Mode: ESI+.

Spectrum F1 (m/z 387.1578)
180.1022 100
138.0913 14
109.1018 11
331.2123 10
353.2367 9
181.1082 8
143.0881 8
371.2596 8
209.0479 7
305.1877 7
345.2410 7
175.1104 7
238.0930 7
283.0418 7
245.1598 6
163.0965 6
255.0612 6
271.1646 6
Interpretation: Tentative composition C17H27N2O6S+. (p = 0.54). tR 4.0 min.
Peak assignments: 271.1646 = C13H23N2O4+ | 255.0612 = C10H11N2O6+ | 209.0479 = C7H13O5S+ | 180.1022 = C10H14NO2+ | 163.0965 = C7H15O4+ | 143.0881 = C8H15S+ | 138.0913 = C8H12NO+ | 109.1018 = C8H13+

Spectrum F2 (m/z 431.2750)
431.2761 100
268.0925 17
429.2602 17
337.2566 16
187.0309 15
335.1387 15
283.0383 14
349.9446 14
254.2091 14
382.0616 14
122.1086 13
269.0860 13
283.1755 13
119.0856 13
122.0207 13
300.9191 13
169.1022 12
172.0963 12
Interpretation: Tentative composition C24H40NaO5+. A better scan would help confirm this. Some main peaks are unassigned, so the spectrum may be mixed. tR 5.3 min.

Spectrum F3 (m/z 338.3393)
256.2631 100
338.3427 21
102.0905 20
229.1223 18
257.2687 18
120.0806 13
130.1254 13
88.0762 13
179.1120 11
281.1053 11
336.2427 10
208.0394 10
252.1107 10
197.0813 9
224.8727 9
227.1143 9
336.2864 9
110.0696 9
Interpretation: Low-mass fragments fit 120.0806 C8H10N+, 88.0762 C4H10NO+. Formula: undetermined. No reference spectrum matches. tR 9.5 min.

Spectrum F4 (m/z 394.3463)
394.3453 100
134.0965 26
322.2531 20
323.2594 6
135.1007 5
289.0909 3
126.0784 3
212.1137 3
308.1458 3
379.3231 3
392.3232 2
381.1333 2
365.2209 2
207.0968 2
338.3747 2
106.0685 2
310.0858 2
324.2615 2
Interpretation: [M+H]+ of C28H43N; a weak lead is DODPA, CC(C)(C)CC(C)(C)c1ccc(Nc2ccc(C(C)(C)CC(C)(C)C)cc2)cc1 or something close to it. Likely class: Benzene and substituted derivatives. (p = 0.65). tR 10.3 min.
Candidates for C28H43N [M+H]+, with the chance of each: 0.47 DODPA, CC(C)(C)CC(C)(C)c1ccc(Nc2ccc(C(C)(C)CC(C)(C)C)cc2)cc1 | 0.04 CCC(C)CC(C)(C)c1ccc(Nc2ccc(C(C)(C)CC(C)(C)C)cc2)cc1 | 0.49 something else
Peak assignments: 394.3453 = C28H44N+ precursor | 323.2594 = C23H33N+• | 322.2531 = C23H32N+ (loss of C5H12) | 134.0965 = C9H12N+

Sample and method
Organism: Rattus norvegicus
Acquired on: maXis
Preparation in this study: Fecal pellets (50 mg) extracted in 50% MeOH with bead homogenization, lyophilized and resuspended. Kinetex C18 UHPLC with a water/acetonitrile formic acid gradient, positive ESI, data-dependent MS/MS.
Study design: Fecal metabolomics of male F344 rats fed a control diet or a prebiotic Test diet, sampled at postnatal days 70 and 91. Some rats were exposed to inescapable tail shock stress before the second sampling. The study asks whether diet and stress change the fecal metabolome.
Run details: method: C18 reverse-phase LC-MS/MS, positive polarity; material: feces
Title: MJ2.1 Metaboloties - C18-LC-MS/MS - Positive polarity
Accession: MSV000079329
